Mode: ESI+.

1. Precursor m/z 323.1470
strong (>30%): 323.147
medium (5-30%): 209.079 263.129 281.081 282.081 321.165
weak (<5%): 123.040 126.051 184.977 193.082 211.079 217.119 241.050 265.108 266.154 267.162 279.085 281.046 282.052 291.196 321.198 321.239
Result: Best ion formula, uncertain: C15H24NaO6+. Elutes at 825 s.

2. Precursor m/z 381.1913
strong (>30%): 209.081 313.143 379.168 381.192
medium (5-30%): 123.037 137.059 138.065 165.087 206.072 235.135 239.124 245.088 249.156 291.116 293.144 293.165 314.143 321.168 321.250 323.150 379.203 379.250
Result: Likely formula C20H28O7 ([M+H]+, ion C20H29O7+). Elutes at 829 s.

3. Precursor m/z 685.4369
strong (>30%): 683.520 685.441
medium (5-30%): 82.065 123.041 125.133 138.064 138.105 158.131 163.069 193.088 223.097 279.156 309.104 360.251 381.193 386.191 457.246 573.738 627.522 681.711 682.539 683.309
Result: Small ions: 125.133 C9H17+, 82.065 C5H8N+. Elutes at 823 s.

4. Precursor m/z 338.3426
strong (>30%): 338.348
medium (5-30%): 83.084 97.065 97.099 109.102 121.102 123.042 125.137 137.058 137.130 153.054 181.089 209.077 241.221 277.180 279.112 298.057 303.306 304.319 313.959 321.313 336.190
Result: Mass differences fit H2O + NH3 to 303.306. Small ions: 97.065 C6H9O+. Elutes at 819 s.

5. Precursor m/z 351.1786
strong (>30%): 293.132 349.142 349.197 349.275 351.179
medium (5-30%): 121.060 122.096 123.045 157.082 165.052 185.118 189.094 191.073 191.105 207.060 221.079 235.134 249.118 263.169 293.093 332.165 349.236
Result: Best ion formula, uncertain: C17H28NaO6+. The call may need more than this one scan. Some main peaks are unassigned, so the spectrum may be mixed. Elutes at 824 s.

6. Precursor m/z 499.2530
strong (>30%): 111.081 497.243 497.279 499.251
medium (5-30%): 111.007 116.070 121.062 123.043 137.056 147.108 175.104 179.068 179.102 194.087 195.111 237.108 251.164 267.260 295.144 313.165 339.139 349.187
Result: Small ions: 116.070 C5H10NO2+, 111.081 C7H11O+. Elutes at 820 s.

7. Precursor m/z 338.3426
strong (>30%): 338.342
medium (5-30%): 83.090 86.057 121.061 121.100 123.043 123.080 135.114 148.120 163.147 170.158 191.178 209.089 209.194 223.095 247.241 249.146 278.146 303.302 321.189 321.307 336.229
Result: Best ion formula, uncertain: C22H44NO+. This scan alone may not settle the call. Elutes at 820 s.

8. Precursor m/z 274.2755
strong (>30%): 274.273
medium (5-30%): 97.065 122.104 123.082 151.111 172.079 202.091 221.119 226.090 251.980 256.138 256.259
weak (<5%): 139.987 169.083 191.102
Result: Best ion formula, uncertain: C16H36NO2+. This scan alone may not settle the call. Elutes at 817 s.

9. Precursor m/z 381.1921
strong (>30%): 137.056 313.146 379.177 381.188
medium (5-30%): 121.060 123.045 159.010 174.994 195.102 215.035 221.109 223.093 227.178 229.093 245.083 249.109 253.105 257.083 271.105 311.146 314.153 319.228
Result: Not annotated. Elutes at 819 s.

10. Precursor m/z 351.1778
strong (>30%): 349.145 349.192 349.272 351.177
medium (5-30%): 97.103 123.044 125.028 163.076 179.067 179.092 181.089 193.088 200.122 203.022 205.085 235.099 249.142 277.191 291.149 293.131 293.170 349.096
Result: Best ion formula, uncertain: C17H28NaO6+. The call may need more than this one scan. Elutes at 821 s.

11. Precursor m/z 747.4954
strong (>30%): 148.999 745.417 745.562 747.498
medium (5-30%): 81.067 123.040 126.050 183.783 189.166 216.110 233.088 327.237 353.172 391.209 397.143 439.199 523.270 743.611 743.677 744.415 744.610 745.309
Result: The ion is C41H73NaO8P+. This scan alone may not settle the call. Some main peaks are unassigned, so the spectrum may be mixed. Elutes at 824 s.

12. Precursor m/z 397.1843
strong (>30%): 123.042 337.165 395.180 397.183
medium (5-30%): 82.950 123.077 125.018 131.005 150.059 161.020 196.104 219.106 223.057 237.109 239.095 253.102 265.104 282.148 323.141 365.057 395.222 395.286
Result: Best ion formula, uncertain: C18H30NaO8+. This scan alone may not settle the call. Elutes at 815 s.

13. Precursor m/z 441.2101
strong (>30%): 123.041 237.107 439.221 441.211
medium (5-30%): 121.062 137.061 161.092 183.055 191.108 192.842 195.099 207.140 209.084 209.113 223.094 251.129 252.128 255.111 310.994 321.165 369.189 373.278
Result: Small ions: 161.092 C6H13N2O3+. Elutes at 816 s.

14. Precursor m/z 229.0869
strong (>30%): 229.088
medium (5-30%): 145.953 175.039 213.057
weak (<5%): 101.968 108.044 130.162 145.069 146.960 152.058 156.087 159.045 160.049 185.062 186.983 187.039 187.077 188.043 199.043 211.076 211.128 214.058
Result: Mass differences fit H2O to 211.076, C3H6 to 187.039. Elutes at 822 s.

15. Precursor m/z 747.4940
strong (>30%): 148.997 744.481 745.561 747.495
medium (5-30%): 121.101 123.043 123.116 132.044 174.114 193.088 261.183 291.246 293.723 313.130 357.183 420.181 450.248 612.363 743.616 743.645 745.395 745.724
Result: The ion is C41H73NaO8P+. This scan alone may not settle the call. Elutes at 827 s.

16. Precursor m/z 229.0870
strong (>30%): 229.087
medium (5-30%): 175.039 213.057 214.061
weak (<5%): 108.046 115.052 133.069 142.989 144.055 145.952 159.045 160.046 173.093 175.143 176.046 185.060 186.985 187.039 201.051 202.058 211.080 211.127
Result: Best ion formula, uncertain: C14H13O3+. Elutes at 821 s.

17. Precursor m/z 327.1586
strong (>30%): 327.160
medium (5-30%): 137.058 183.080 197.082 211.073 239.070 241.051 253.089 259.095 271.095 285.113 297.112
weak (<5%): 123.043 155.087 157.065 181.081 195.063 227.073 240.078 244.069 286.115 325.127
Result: The ion is C20H23O4+. This scan alone may not settle the call. Elutes at 815 s.

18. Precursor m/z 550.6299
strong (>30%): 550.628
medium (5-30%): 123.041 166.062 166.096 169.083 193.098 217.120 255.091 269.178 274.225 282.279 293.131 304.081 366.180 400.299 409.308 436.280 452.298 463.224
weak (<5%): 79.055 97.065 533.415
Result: Best ion formula, uncertain: C38H80N+. Elutes at 816 s.

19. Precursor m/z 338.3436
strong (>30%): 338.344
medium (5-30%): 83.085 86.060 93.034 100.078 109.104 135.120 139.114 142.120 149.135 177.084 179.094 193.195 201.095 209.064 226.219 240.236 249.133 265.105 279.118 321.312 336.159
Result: Best ion formula, uncertain: C22H44NO+. This scan alone may not settle the call. Elutes at 821 s.

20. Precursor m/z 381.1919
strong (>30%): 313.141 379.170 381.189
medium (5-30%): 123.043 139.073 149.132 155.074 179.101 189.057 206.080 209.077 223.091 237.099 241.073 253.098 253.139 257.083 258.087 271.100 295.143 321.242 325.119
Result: Best ion formula, uncertain: C20H29O7+. The call may need more than this one scan. Elutes at 817 s.

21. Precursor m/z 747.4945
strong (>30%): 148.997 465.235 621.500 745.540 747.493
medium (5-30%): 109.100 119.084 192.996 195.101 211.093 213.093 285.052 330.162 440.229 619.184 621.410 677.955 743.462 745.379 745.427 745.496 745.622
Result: Tentatively the lipid PA 38:4 (C41H73O8P, [M+Na]+). Elutes at 822 s.

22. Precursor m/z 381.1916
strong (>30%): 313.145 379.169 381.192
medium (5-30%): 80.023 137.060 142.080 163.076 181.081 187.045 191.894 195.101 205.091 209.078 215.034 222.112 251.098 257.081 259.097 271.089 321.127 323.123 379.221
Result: Best ion formula, uncertain: C20H29O7+. Some main peaks are unassigned, so the spectrum may be mixed. Elutes at 824 s.

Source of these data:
Species: Citrus sinensis
MS platform: maXis 4G
Preparation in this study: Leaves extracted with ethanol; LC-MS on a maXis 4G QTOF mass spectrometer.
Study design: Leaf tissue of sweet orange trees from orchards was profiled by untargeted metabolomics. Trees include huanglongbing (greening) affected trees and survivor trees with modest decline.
Extract: ethanol
Method: maXis 4G LC-MS
Material: leaf
Data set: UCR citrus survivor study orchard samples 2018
